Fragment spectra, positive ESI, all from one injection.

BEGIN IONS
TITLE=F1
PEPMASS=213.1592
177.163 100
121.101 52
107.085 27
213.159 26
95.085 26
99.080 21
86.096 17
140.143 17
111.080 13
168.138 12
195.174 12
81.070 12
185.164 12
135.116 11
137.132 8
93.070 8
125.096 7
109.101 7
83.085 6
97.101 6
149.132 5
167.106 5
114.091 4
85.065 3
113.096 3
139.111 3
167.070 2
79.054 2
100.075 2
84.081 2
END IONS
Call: Tentative composition C11H21N2O2+. RT = 144 s.
Peaks: 81.070 C6H9+ | 83.085 C6H11+ | 86.096 C5H12N+ | 93.070 C7H9+ | 95.085 C7H11+ | 97.101 C7H13+ | 99.080 C6H11O+ | 107.085 C8H11+ | 109.101 C8H13+ | 111.080 C7H11O+ | 114.091 C6H12NO+ | 121.101 C9H13+ | 125.096 C8H13O+ | 135.116 C10H15+ | 137.132 C10H17+ | 140.143 C9H18N+ | 167.106 C10H15O2+ | 168.138 C10H18NO+ | 185.164 C10H21N2O+ | 213.159 C11H21N2O2+ precursor

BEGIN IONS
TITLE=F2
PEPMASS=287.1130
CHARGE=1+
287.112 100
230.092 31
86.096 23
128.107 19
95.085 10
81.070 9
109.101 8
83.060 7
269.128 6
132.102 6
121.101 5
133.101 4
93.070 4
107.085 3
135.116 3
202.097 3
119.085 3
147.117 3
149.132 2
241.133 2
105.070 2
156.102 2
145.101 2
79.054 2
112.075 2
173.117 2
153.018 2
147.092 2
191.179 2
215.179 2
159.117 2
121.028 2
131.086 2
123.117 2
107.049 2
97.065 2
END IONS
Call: Composition C14H15N4O3+; not identified further. This scan alone may not settle the call. RT = 158 s

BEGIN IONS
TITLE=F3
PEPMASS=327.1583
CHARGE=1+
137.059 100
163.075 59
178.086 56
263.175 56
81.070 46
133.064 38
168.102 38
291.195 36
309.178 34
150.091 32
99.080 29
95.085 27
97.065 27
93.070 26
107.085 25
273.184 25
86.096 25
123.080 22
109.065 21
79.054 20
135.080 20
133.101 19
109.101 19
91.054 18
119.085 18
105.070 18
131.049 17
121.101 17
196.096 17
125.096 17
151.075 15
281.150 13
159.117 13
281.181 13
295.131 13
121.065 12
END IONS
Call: Fragments with one fitting formula: 159.117 C12H15+, 150.091 C9H12NO+, 135.080 C9H11O+, 133.101 C10H13+, 125.096 C8H13O+, 123.080 C8H11O+, 121.101 C9H13+, 121.065 C8H9O+, 119.085 C9H11+, 109.101 C8H13+, 109.065 C7H9O+, 107.085 C8H11+, 105.070 C8H9+, 99.080 C6H11O+, 97.065 C6H9O+, 95.085 C7H11+, 93.070 C7H9+, 91.054 C7H7+, 86.096 C5H12N+, 81.070 C6H9+, 79.054 C6H7+. Formula: undetermined. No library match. RT = 161 s

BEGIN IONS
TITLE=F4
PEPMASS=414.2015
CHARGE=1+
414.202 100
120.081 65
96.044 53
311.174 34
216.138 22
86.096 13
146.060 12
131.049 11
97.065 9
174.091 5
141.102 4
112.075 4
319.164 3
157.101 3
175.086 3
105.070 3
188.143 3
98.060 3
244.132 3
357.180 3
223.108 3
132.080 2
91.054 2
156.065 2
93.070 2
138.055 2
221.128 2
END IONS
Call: Ion C22H28N3O5+, likely [M+H]+ of C22H27N3O5; structure open. RT = 164 s.
Peaks: 86.096 C5H12N+ | 96.044 C5H6NO+ | 97.065 C6H9O+ | 98.060 C5H8NO+ | 105.070 C8H9+ | 112.075 C6H10NO+ | 120.081 C8H10N+ | 131.049 C9H7O+ | 141.102 C7H13N2O+ | 146.060 C9H8NO+ | 157.101 C12H13+ | 174.091 C11H12NO+ | 175.086 C10H11N2O+ | 188.143 C13H18N+ | 216.138 C14H18NO+ | 244.132 C15H18NO2+ | 311.174 C19H23N2O2+ | 319.164 C17H23N2O4+ | 357.180 C20H25N2O4+ | 414.202 C22H28N3O5+ precursor

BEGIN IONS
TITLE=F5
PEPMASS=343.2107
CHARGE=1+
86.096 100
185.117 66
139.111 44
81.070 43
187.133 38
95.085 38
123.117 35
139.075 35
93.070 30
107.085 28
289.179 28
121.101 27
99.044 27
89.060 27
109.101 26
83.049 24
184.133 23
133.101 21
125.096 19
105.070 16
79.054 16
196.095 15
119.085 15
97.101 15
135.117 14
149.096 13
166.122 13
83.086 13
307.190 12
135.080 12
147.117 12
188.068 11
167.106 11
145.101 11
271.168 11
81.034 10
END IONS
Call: Precursor loses 2 H2O to 307.190, 3 H2O to 289.179. Fragments with one fitting formula: 166.122 C10H16NO+, 149.096 C10H13O+, 147.117 C11H15+, 139.111 C9H15O+, 135.117 C10H15+, 135.080 C9H11O+, 133.101 C10H13+, 125.096 C8H13O+, 123.117 C9H15+, 121.101 C9H13+, 119.085 C9H11+, 109.101 C8H13+, 107.085 C8H11+, 105.070 C8H9+, 99.044 C5H7O2+, 97.101 C7H13+, 95.085 C7H11+, 93.070 C7H9+, 89.060 C4H9O2+, 86.096 C5H12N+, 83.086 C6H11+, 83.049 C5H7O+, 81.070 C6H9+, 81.034 C5H5O+, 79.054 C6H7+. Formula: undetermined. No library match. RT = 179 s

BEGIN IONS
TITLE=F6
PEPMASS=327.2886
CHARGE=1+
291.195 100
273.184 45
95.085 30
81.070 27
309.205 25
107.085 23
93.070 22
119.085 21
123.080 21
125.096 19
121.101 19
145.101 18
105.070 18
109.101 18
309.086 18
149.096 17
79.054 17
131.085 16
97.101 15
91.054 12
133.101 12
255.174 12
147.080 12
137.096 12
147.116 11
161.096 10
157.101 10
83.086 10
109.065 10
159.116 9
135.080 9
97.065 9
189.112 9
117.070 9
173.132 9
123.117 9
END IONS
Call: Composition C20H39O3+; not identified further. This scan alone may not settle the call. RT = 186 s.
Peaks: 79.054 C6H7+ | 81.070 C6H9+ | 83.086 C6H11+ | 91.054 C7H7+ | 93.070 C7H9+ | 95.085 C7H11+ | 97.065 C6H9O+ | 97.101 C7H13+ | 105.070 C8H9+ | 107.085 C8H11+ | 109.065 C7H9O+ | 109.101 C8H13+ | 117.070 C9H9+ | 119.085 C9H11+ | 121.101 C9H13+ | 123.080 C8H11O+ | 123.117 C9H15+ | 125.096 C8H13O+ | 131.085 C10H11+ | 133.101 C10H13+ | 135.080 C9H11O+ | 137.096 C9H13O+ | 145.101 C11H13+ | 147.116 C11H15+ | 149.096 C10H13O+ | 159.116 C12H15+ | 173.132 C13H17+

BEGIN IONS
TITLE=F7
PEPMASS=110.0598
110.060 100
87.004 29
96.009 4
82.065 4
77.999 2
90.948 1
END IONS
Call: Tentative composition C6H8NO+. RT = 207 s

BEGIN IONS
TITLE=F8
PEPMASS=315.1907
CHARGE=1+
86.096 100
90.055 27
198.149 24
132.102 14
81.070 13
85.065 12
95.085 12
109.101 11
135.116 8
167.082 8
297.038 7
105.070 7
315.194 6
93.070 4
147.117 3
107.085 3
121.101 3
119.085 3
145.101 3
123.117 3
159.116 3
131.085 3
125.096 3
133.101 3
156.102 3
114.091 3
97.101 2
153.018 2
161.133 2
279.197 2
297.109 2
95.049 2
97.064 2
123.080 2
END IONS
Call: Ion C15H27N2O5+, likely [M+H]+ of C15H26N2O5; structure open. Class: Carboxylic acids and derivatives. RT = 214 s.
Peaks: 81.070 C6H9+ | 85.065 C5H9O+ | 86.096 C5H12N+ | 90.055 C3H8NO2+ | 95.085 C7H11+ | 105.070 C8H9+ | 109.101 C8H13+ | 132.102 C6H14NO2+ | 135.116 C10H15+ | 167.082 C8H11N2O2+ | 198.149 C11H20NO2+ | 315.194 C15H27N2O5+ precursor

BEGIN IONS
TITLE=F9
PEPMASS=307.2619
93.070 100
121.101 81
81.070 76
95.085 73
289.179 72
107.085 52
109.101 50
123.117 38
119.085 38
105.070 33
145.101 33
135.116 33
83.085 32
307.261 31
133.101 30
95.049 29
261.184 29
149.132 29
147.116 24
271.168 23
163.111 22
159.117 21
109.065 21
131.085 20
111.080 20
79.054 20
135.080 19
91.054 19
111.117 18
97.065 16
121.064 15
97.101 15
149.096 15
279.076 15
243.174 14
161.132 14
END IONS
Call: Ion C20H35O2+, likely [M+H]+ of C20H34O2; structure open. Class: Fatty Acyls. RT = 231 s.
Peaks: 79.054 C6H7+ | 81.070 C6H9+ | 83.085 C6H11+ | 91.054 C7H7+ | 93.070 C7H9+ | 95.049 C6H7O+ | 95.085 C7H11+ | 97.065 C6H9O+ | 97.101 C7H13+ | 105.070 C8H9+ | 107.085 C8H11+ | 109.065 C7H9O+ | 109.101 C8H13+ | 111.080 C7H11O+ | 111.117 C8H15+ | 119.085 C9H11+ | 121.064 C8H9O+ | 121.101 C9H13+ | 123.117 C9H15+ | 131.085 C10H11+ | 133.101 C10H13+ | 135.080 C9H11O+ | 135.116 C10H15+ | 145.101 C11H13+ | 147.116 C11H15+ | 149.096 C10H13O+ | 149.132 C11H17+ | 159.117 C12H15+ | 161.132 C12H17+ | 163.111 C11H15O+ | 307.261 C20H35O2+ precursor

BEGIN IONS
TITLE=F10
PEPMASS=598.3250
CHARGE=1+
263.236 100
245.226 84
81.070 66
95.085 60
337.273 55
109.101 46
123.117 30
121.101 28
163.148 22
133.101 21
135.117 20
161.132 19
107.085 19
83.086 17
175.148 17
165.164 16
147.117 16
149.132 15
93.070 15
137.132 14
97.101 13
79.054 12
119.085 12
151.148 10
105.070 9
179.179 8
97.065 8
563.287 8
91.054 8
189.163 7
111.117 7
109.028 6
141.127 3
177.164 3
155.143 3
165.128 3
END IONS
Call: Tentatively the lipid SQMG 18:2 (C27H48O11S, [M+NH4]+). RT = 292 s.
Peaks: 79.054 C6H7+ | 81.070 C6H9+ | 83.086 C6H11+ | 91.054 C7H7+ | 93.070 C7H9+ | 95.085 C7H11+ | 97.065 C6H9O+ | 97.101 C7H13+ | 105.070 C8H9+ | 107.085 C8H11+ | 109.028 C6H5O2+ | 109.101 C8H13+ | 111.117 C8H15+ | 119.085 C9H11+ | 121.101 C9H13+ | 123.117 C9H15+ | 133.101 C10H13+ | 135.117 C10H15+ | 137.132 C10H17+ | 147.117 C11H15+ | 149.132 C11H17+ | 151.148 C11H19+ | 161.132 C12H17+ | 163.148 C12H19+ | 165.164 C12H21+ | 175.148 C13H19+ | 179.179 C13H23+ | 189.163 C14H21+ | 245.226 C18H29+ | 263.236 C18H31O+ | 337.273 C21H37O3+ | 563.287 C27H47O10S+

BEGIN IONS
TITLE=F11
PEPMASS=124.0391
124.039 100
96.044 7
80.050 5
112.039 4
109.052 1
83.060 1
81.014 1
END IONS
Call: Ion C6H6NO2+, likely [M+H]+ of C6H5NO2; structure open. RT = 330 s.
Peaks: 80.050 C5H6N+ | 96.044 C5H6NO+ | 124.039 C6H6NO2+ precursor

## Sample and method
MS platform: Q Exactive
Preparation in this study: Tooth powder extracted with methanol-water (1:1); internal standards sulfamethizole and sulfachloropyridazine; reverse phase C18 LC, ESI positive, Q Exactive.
Run type: standard
Extract: methanol-water (1:1)
Method: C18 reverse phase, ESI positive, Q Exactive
Material: tea stain extract
Title: phase2 1000 teeth
